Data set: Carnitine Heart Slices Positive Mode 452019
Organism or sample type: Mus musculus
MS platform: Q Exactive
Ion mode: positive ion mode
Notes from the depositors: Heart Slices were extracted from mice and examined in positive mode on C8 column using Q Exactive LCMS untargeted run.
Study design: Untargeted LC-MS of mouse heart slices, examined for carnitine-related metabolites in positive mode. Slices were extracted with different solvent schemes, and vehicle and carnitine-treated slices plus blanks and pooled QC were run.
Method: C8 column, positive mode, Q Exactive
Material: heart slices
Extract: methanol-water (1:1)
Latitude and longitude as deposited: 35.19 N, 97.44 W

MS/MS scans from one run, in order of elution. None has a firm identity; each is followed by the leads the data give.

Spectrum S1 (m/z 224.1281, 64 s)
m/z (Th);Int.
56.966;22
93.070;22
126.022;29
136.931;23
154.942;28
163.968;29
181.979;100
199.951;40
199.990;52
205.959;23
Tentative composition C12H18NO3+. The call may need more than this one scan. Some main peaks are unassigned, so the spectrum may be mixed.

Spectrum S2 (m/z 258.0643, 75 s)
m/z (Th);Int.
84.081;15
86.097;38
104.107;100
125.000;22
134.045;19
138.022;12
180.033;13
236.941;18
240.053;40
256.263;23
Formula candidates: C7H16NO7S+ 0.60. Assuming C7H16NO7S+: fragment formulas: 240.053 C7H14NO6S+, 134.045 C4H8NO4+, 104.107 C5H14NO+, 86.097 C5H12N+.

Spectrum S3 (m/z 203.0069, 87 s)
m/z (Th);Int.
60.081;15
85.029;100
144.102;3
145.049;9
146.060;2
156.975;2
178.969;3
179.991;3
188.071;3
No confident match or formula.

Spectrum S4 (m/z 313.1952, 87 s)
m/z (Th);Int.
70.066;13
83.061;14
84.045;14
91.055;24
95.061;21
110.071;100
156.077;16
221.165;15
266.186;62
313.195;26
By mass alone: 110.071 C5H8N3+, 95.061 C5H7N2+, 91.055 C7H7+. Often a marker: 110.071 (histidine immonium), 91.055 (benzyl or tropylium); isomers are possible.

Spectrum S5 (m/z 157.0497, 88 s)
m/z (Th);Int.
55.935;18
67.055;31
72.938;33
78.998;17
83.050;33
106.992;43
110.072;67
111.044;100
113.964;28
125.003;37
Main product ions: 111.044 C6H7O2+, 83.050 C5H7O+, 67.055 C5H7+. Ion C7H9O4+, likely [M+H]+ of C7H8O4; structure open. Some main peaks are unassigned, so the spectrum may be mixed.

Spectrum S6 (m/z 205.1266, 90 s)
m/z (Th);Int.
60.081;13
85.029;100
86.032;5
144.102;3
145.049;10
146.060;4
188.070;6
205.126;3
The ion is C9H18NO4+. The selected precursor is its M+1 isotope peak. Confidence 0.92.

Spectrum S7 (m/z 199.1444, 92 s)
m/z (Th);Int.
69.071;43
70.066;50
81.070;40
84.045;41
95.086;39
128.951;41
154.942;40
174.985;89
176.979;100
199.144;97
By mass alone: 84.045 C4H6NO+, 70.066 C4H8N+, 69.071 C5H9+. Often a marker: 84.045 (glutamate or glutamine fragment), 70.066 (proline immonium); isomers are possible.

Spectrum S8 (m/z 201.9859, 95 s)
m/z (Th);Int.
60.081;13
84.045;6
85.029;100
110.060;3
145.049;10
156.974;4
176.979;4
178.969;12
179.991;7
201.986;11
No annotation.

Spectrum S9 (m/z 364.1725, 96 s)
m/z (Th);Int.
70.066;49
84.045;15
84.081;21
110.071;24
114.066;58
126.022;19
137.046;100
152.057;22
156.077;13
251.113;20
By mass alone: 114.066 C4H8N3O+, 110.071 C5H8N3+, 70.066 C4H8N+. Often a marker: 110.071 (histidine immonium), 70.066 (proline immonium); isomers are possible.

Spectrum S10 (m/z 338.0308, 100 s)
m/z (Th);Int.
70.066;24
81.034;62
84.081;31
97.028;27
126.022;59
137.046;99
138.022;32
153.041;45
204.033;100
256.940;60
Fragment formulas: 153.041 C4H9O6+, 138.022 C3H8NO3S+, 137.046 C4H9O5+, 126.022 C2H8NO3S+, 84.081 C5H10N+, 81.034 C5H5O+. Tentative composition C7H17NO10PS+. Confidence 0.68.
Possible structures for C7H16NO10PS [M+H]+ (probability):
- O=C(CNCCS(=O)(=O)O)C(O)C(O)COP(=O)(O)O (in silico): 15%
- other: 85%

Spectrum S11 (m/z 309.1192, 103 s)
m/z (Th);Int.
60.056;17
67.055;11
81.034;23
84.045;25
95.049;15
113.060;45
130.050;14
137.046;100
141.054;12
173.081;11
Formula candidates: C13H17N4O5+ 0.28. By mass alone: 95.049 C6H7O+, 84.045 C4H6NO+, 81.034 C5H5O+. Often a marker: 84.045 (glutamate or glutamine fragment); isomers are possible.

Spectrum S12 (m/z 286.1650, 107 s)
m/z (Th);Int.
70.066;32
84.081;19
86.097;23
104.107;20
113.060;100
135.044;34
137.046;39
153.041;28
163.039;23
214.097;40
Tentative composition C14H24NO5+. Another ion of the same compound would help confirm this. Confidence 0.88.

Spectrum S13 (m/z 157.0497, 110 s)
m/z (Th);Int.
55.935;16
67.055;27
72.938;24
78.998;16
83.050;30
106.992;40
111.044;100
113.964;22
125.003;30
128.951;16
Peaks explained: 111.044 C6H7O2+, 83.050 C5H7O+, 67.055 C5H7+. Ion C7H9O4+, likely [M+H]+ of C7H8O4; structure open. Some main peaks are unassigned, so the spectrum may be mixed.

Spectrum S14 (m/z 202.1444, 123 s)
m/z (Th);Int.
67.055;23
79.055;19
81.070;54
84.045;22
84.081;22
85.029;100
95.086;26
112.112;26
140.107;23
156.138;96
Formula candidates: C10H20NO3+ 0.70. If right, neutral C10H19NO3, [M+H]+. Assuming C10H20NO3+: fragments: 156.138 C9H18NO+, 140.107 C8H14NO+, 112.112 C7H14N+, 95.086 C7H11+, 85.029 C4H5O2+, 81.070 C6H9+.

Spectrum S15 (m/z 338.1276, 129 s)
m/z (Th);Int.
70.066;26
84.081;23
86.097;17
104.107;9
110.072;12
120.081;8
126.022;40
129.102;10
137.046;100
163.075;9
Formula candidates: C14H20N5O3S+ 0.15. By mass alone: 86.097 C5H12N+, 84.081 C5H10N+, 70.066 C4H8N+. Often a marker: 84.081 (lysine or pipecolate immonium), 70.066 (proline immonium); isomers are possible.
